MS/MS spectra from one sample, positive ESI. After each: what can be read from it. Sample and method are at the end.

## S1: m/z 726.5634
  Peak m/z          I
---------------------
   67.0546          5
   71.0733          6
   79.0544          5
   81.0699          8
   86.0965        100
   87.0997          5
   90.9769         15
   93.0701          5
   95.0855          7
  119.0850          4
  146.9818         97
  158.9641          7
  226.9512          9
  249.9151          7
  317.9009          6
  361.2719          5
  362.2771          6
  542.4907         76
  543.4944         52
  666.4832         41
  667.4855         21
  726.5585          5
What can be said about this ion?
By mass alone: 95.0855 C7H11+, 93.0701 C7H9+, 86.0965 C5H12N+, 81.0699 C6H9+, 79.0544 C6H7+. Commonly read as 86.0965 (leucine or isoleucine immonium), though other structures fit. No confident formula. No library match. tR 11.8 min.

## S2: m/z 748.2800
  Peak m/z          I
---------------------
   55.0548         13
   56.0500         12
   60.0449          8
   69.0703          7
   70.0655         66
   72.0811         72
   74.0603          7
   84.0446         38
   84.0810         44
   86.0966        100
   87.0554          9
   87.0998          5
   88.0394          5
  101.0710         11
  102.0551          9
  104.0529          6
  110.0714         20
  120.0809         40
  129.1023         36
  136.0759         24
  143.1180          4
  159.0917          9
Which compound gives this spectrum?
By mass alone: 159.0917 C10H11N2+, 136.0759 C8H10NO+, 129.1023 C6H13N2O+, 120.0809 C8H10N+, 110.0714 C5H8N3+, 102.0551 C4H8NO2+, 101.0710 C4H9N2O+, 88.0394 C3H6NO2+, 87.0554 C3H7N2O+, 86.0966 C5H12N+, 84.0810 C5H10N+, 84.0446 C4H6NO+, 74.0603 C3H8NO+, 72.0811 C4H10N+, 70.0655 C4H8N+, 69.0703 C5H9+, 60.0449 C2H6NO+, 56.0500 C3H6N+, 55.0548 C4H7+. Commonly read as 136.0759 (tyrosine immonium), 120.0809 (phenylalanine immonium), 110.0714 (histidine immonium), though other structures fit. No confident formula. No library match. tR 4.6 min.

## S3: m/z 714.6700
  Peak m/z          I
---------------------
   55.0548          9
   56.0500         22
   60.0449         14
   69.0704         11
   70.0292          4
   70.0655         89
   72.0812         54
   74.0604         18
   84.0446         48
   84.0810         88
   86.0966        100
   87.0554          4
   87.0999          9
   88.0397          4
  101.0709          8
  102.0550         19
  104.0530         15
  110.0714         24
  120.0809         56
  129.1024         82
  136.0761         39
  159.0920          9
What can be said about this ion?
By mass alone: 159.0920 C10H11N2+, 136.0761 C8H10NO+, 129.1024 C6H13N2O+, 120.0809 C8H10N+, 110.0714 C5H8N3+, 102.0550 C4H8NO2+, 101.0709 C4H9N2O+, 86.0966 C5H12N+, 84.0810 C5H10N+, 84.0446 C4H6NO+, 74.0604 C3H8NO+, 72.0812 C4H10N+, 70.0655 C4H8N+, 69.0704 C5H9+, 60.0449 C2H6NO+, 56.0500 C3H6N+, 55.0548 C4H7+. Commonly read as 136.0761 (tyrosine immonium), 120.0809 (phenylalanine immonium), 110.0714 (histidine immonium), though other structures fit. Tentative formulas, best first: C42H88N3O5+ 0.25. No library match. tR 3.9 min.

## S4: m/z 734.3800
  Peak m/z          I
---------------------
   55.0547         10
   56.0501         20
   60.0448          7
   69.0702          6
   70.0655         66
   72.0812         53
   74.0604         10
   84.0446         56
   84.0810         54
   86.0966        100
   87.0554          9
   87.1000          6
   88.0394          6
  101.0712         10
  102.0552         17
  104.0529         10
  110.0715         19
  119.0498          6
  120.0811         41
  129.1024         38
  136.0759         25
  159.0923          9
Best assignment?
By mass alone: 159.0923 C10H11N2+, 136.0759 C8H10NO+, 129.1024 C6H13N2O+, 120.0811 C8H10N+, 110.0715 C5H8N3+, 102.0552 C4H8NO2+, 101.0712 C4H9N2O+, 88.0394 C3H6NO2+, 87.0554 C3H7N2O+, 86.0966 C5H12N+, 84.0810 C5H10N+, 84.0446 C4H6NO+, 74.0604 C3H8NO+, 72.0812 C4H10N+, 70.0655 C4H8N+, 69.0702 C5H9+, 60.0448 C2H6NO+, 56.0501 C3H6N+, 55.0547 C4H7+. Commonly read as 136.0759 (tyrosine immonium), 120.0811 (phenylalanine immonium), 110.0715 (histidine immonium), though other structures fit. No confident formula. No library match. tR 5.0 min.

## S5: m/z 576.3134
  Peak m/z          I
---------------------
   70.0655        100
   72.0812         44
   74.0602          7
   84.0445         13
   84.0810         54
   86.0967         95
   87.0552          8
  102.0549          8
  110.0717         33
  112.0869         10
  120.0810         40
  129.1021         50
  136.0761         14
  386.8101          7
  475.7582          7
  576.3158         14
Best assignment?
Best ion formula, uncertain: C25H44N5O10+. What was isolated is the M+2 isotope of that ion. tR 3.2 min.

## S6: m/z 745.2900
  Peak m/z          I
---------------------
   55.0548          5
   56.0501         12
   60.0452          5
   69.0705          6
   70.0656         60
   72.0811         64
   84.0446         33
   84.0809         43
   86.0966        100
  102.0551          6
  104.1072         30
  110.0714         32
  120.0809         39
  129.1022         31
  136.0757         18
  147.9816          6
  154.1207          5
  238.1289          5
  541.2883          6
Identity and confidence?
By mass alone: 120.0809 C8H10N+, 110.0714 C5H8N3+, 104.1072 C5H14NO+, 102.0551 C4H8NO2+, 86.0966 C5H12N+, 84.0809 C5H10N+, 84.0446 C4H6NO+, 72.0811 C4H10N+, 70.0656 C4H8N+, 69.0705 C5H9+, 56.0501 C3H6N+. Commonly read as 120.0809 (phenylalanine immonium), 110.0714 (histidine immonium), 104.1072 (choline), though other structures fit. Tentative formulas, best first: C28H50N4O17P+ 0.27. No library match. tR 6.0 min.

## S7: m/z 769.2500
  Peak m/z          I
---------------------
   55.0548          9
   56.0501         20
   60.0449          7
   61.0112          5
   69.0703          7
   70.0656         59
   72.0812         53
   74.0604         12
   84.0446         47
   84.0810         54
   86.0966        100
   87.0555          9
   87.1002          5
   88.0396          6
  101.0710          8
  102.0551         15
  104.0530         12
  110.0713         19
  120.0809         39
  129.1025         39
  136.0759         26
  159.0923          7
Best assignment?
By mass alone: 159.0923 C10H11N2+, 136.0759 C8H10NO+, 129.1025 C6H13N2O+, 120.0809 C8H10N+, 110.0713 C5H8N3+, 102.0551 C4H8NO2+, 101.0710 C4H9N2O+, 88.0396 C3H6NO2+, 87.0555 C3H7N2O+, 86.0966 C5H12N+, 84.0810 C5H10N+, 84.0446 C4H6NO+, 74.0604 C3H8NO+, 72.0812 C4H10N+, 70.0656 C4H8N+, 69.0703 C5H9+, 60.0449 C2H6NO+, 56.0501 C3H6N+, 55.0548 C4H7+. Commonly read as 136.0759 (tyrosine immonium), 120.0809 (phenylalanine immonium), 110.0713 (histidine immonium), though other structures fit. No confident formula. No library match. tR 5.1 min.

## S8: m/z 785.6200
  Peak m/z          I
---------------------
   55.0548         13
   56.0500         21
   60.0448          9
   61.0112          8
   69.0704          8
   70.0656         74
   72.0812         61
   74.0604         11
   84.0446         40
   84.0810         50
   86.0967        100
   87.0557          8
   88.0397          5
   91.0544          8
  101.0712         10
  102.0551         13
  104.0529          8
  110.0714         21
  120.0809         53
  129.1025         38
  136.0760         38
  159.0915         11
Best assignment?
By mass alone: 159.0915 C10H11N2+, 136.0760 C8H10NO+, 129.1025 C6H13N2O+, 120.0809 C8H10N+, 110.0714 C5H8N3+, 102.0551 C4H8NO2+, 101.0712 C4H9N2O+, 91.0544 C7H7+, 88.0397 C3H6NO2+, 87.0557 C3H7N2O+, 86.0967 C5H12N+, 84.0810 C5H10N+, 84.0446 C4H6NO+, 74.0604 C3H8NO+, 72.0812 C4H10N+, 70.0656 C4H8N+, 69.0704 C5H9+, 60.0448 C2H6NO+, 56.0500 C3H6N+, 55.0548 C4H7+. Commonly read as 136.0760 (tyrosine immonium), 120.0809 (phenylalanine immonium), 110.0714 (histidine immonium), though other structures fit. No confident formula. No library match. tR 5.3 min.

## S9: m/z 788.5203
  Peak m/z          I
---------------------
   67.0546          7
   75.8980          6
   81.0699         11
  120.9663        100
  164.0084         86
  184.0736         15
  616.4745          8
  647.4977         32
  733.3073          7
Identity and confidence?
The ion is C43H76NNaO8P+. tR 11.8 min.

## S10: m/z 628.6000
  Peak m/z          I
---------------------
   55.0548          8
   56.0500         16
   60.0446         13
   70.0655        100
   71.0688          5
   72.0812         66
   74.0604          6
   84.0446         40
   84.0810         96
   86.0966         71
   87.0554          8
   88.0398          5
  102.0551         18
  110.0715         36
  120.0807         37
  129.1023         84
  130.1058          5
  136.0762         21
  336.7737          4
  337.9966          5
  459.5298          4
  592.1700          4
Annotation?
By mass alone: 136.0762 C8H10NO+, 129.1023 C6H13N2O+, 120.0807 C8H10N+, 110.0715 C5H8N3+, 102.0551 C4H8NO2+, 88.0398 C3H6NO2+, 87.0554 C3H7N2O+, 86.0966 C5H12N+, 84.0810 C5H10N+, 84.0446 C4H6NO+, 74.0604 C3H8NO+, 72.0812 C4H10N+, 70.0655 C4H8N+, 60.0446 C2H6NO+, 56.0500 C3H6N+, 55.0548 C4H7+. Commonly read as 136.0762 (tyrosine immonium), 120.0807 (phenylalanine immonium), 110.0715 (histidine immonium), though other structures fit. No confident formula. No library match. tR 3.7 min.

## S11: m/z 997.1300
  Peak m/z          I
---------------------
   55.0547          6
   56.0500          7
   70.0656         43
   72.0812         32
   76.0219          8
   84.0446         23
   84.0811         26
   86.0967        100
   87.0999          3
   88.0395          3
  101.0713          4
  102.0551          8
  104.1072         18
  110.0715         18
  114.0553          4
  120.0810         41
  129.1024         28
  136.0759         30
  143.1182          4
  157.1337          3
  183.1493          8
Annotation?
By mass alone: 136.0759 C8H10NO+, 129.1024 C6H13N2O+, 120.0810 C8H10N+, 110.0715 C5H8N3+, 104.1072 C5H14NO+, 102.0551 C4H8NO2+, 86.0967 C5H12N+, 84.0811 C5H10N+, 84.0446 C4H6NO+, 72.0812 C4H10N+, 70.0656 C4H8N+, 56.0500 C3H6N+, 55.0547 C4H7+. Commonly read as 136.0759 (tyrosine immonium), 120.0810 (phenylalanine immonium), 110.0715 (histidine immonium), though other structures fit. No confident formula. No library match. tR 5.9 min.

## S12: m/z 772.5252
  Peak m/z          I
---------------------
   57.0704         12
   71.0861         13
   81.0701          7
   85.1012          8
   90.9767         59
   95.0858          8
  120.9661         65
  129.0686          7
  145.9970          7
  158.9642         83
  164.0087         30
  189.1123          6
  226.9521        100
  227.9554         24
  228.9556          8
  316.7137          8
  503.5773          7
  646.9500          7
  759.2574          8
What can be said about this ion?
Best ion formula, uncertain: C43H76NNaO7P+. A better scan would help confirm this. Some main peaks are unassigned, so the spectrum may be mixed. tR 11.8 min.

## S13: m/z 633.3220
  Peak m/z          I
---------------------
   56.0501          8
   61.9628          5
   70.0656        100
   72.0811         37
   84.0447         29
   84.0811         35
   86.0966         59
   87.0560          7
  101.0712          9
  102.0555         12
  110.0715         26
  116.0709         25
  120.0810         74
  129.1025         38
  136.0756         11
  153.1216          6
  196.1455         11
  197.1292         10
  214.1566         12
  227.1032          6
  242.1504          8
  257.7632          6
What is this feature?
The ion is C30H45N6O9+. A better scan would help confirm this. tR 2.9 min.
Peak assignments: m/z 56.0501 C3H6N+ | m/z 70.0656 C4H8N+ | m/z 72.0811 C4H10N+ | m/z 84.0447 C4H6NO+ | m/z 84.0811 C5H10N+ | m/z 86.0966 C5H12N+ | m/z 87.0560 C3H7N2O+ | m/z 101.0712 C4H9N2O+ | m/z 102.0555 C4H8NO2+ | m/z 110.0715 C5H8N3+ | m/z 116.0709 C5H10NO2+ | m/z 120.0810 C8H10N+ | m/z 129.1025 C6H13N2O+ | m/z 136.0756 C8H10NO+ | m/z 196.1455 C10H18N3O+ | m/z 197.1292 C10H17N2O2+ | m/z 227.1032 C10H15N2O4+ | m/z 242.1504 C11H20N3O3+

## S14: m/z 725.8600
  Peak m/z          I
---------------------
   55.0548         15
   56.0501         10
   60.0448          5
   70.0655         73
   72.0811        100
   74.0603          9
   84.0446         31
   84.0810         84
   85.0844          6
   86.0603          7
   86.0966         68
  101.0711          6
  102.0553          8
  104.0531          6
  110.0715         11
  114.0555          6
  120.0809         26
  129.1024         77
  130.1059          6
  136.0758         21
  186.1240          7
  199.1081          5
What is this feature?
By mass alone: 136.0758 C8H10NO+, 129.1024 C6H13N2O+, 120.0809 C8H10N+, 114.0555 C5H8NO2+, 110.0715 C5H8N3+, 102.0553 C4H8NO2+, 101.0711 C4H9N2O+, 86.0966 C5H12N+, 86.0603 C4H8NO+, 84.0810 C5H10N+, 84.0446 C4H6NO+, 74.0603 C3H8NO+, 72.0811 C4H10N+, 70.0655 C4H8N+, 60.0448 C2H6NO+, 56.0501 C3H6N+, 55.0548 C4H7+. Commonly read as 136.0758 (tyrosine immonium), 120.0809 (phenylalanine immonium), 86.0966 (leucine or isoleucine immonium), though other structures fit. No confident formula. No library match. tR 3.9 min.

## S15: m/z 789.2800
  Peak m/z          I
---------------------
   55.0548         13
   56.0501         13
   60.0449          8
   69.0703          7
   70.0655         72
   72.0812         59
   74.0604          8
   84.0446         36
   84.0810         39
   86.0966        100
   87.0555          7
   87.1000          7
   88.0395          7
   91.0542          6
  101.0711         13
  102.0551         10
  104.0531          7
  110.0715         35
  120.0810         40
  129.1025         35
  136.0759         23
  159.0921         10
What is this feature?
By mass alone: 159.0921 C10H11N2+, 136.0759 C8H10NO+, 129.1025 C6H13N2O+, 120.0810 C8H10N+, 110.0715 C5H8N3+, 102.0551 C4H8NO2+, 101.0711 C4H9N2O+, 91.0542 C7H7+, 88.0395 C3H6NO2+, 87.0555 C3H7N2O+, 86.0966 C5H12N+, 84.0810 C5H10N+, 84.0446 C4H6NO+, 74.0604 C3H8NO+, 72.0812 C4H10N+, 70.0655 C4H8N+, 69.0703 C5H9+, 60.0449 C2H6NO+, 56.0501 C3H6N+, 55.0548 C4H7+. Commonly read as 136.0759 (tyrosine immonium), 120.0810 (phenylalanine immonium), 110.0715 (histidine immonium), though other structures fit. No confident formula. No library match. tR 5.5 min.

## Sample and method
Sample origin: Mus musculus
Mass spectrometer: Q Exactive
Sample metadata: material: colon; extract: methanol-water (1:1); method: reverse phase C18, positive ESI, Q Exactive
Project: ABX 3D Mouse Plates 1-16
